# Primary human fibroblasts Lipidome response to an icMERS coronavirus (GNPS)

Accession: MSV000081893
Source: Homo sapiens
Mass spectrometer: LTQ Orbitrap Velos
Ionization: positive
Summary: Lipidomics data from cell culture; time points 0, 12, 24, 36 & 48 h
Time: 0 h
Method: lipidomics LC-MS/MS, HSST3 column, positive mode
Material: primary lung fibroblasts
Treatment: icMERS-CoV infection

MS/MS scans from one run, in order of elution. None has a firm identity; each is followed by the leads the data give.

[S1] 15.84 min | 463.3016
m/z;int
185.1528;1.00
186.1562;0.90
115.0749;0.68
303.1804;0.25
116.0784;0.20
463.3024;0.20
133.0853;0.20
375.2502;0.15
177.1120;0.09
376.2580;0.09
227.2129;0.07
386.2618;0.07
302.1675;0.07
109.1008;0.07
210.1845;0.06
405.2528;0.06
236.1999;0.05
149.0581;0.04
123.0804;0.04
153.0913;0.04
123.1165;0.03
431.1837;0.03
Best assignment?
Low-mass fragments fit 133.0853 C6H13O3+, 115.0749 C6H11O2+, 109.1008 C8H13+. Commonly read as 133.0853 (polyethylene glycol unit), though other structures fit.

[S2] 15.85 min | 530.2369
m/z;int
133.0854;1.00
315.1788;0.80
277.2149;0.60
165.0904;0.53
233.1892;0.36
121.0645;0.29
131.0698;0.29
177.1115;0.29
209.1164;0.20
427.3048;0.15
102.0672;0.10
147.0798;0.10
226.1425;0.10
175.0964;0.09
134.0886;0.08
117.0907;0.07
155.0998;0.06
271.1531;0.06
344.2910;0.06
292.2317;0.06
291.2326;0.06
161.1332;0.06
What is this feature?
Candidate ion formulas, none certain: C28H36NO9+ 0.77. If C28H36NO9+: assigned ions: 315.1788 C16H27O6+, 277.2149 C18H29O2+, 271.1531 C14H23O5+, 233.1892 C16H25O+, 226.1425 C12H20NO3+, 209.1164 C12H17O3+, 177.1115 C8H17O4+, 175.0964 C8H15O4+, 165.0904 C10H13O2+, 147.0798 C10H11O+, 133.0854 C6H13O3+, 131.0698 C6H11O3+, 121.0645 C8H9O+, 117.0907 C6H13O2+.

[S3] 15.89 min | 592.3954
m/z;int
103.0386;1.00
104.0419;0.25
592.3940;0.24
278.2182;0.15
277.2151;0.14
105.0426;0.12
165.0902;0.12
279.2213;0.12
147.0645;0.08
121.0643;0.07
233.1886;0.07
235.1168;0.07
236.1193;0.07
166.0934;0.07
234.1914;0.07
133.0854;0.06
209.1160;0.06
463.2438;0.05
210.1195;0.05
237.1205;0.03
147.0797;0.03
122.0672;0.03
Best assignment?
Low-mass fragments fit 133.0854 C6H13O3+, 121.0643 C8H9O+, 103.0386 C4H7O3+.
